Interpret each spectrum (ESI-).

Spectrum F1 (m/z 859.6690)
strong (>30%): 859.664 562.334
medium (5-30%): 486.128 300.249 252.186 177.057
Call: Best ion formula, uncertain: C52H91O9-. This scan alone may not settle the call. Observed at 6.2 min. CE 20.

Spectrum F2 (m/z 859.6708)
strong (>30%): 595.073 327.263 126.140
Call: Best ion formula, uncertain: C52H91O9-. This scan alone may not settle the call. Observed at 6.2 min. CE 20.

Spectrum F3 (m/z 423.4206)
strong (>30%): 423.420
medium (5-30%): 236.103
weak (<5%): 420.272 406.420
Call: Best ion formula, uncertain: C28H55O2-. Observed at 6.1 min. CE 20.

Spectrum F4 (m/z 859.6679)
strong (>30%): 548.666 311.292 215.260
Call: Best ion formula, uncertain: C52H91O9-. This scan alone may not settle the call. Observed at 6.2 min. CE 20.

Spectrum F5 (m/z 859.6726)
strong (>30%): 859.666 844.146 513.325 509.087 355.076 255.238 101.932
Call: Best ion formula, uncertain: C52H91O9-. This scan alone may not settle the call. Some main peaks are unassigned, so the spectrum may be mixed. Observed at 6.1 min. CE 20.

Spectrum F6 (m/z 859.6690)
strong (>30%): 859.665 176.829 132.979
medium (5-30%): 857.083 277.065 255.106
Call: Best ion formula, uncertain: C52H91O9-. This scan alone may not settle the call. Observed at 6.2 min. CE 20.

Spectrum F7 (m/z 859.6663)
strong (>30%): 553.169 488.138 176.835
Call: Best ion formula, uncertain: C52H91O9-. This scan alone may not settle the call. Observed at 6.2 min. CE 20.

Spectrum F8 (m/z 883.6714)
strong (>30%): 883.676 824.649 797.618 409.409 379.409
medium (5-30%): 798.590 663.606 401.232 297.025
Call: [M+HCOO]- of C53H90O7; probably CCCCCC=CCC=CCCCCCCCC(=O)OCC1OC(OC2CCC3(C)C(=CCC4C3CCC3(C)C(C(C)CCC(CC)C(C)C)CCC43)C2)C(O)C(O)C1O or a near isomer. This scan alone may not settle the call. Observed at 6.0 min. CE 20.
Structure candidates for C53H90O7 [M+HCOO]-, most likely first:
0.72 CCCCCC=CCC=CCCCCCCCC(=O)OCC1OC(OC2CCC3(C)C(=CCC4C3CCC3(C)C(C(C)CCC(CC)C(C)C)CCC43)C2)C(O)C(O)C1O
0.28 not listed

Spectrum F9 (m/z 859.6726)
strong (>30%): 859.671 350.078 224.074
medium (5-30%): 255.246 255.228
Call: Best ion formula, uncertain: C52H91O9-. This scan alone may not settle the call. Observed at 6.1 min. CE 20.

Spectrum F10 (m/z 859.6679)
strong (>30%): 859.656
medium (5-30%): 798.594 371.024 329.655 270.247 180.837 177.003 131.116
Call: Best ion formula, uncertain: C52H91O9-. This scan alone may not settle the call. Observed at 6.2 min. CE 20.

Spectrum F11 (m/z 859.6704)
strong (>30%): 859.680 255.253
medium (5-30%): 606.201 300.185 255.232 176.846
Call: Best ion formula, uncertain: C52H91O9-. This scan alone may not settle the call. Some main peaks are unassigned, so the spectrum may be mixed. Observed at 6.2 min. CE 20.

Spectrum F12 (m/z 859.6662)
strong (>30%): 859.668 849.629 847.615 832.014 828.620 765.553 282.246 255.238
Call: Best ion formula, uncertain: C52H91O9-. This scan alone may not settle the call. Some main peaks are unassigned, so the spectrum may be mixed. Observed at 6.1 min. CE 20.

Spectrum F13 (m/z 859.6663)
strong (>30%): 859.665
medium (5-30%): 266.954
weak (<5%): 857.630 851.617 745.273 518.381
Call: Best ion formula, uncertain: C52H91O9-. This scan alone may not settle the call. Observed at 6.2 min. CE 20.

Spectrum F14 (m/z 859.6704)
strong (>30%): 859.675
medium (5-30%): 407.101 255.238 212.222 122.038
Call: Best ion formula, uncertain: C52H91O9-. This scan alone may not settle the call. Observed at 6.2 min. CE 20.

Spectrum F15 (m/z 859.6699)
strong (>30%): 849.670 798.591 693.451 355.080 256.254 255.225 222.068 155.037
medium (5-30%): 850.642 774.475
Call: Best ion formula, uncertain: C52H91O9-. This scan alone may not settle the call. Observed at 6.2 min. CE 20.

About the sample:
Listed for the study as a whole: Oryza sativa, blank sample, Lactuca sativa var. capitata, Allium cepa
Instrument: Waters Xevo G2 Q-Tof
This injection: tissue: subterranean tuber epidermis; organism: Solanum tuberosum; cultivar: Danshaku
Project: Food lipidomics for 155 agricultural plant products
Repository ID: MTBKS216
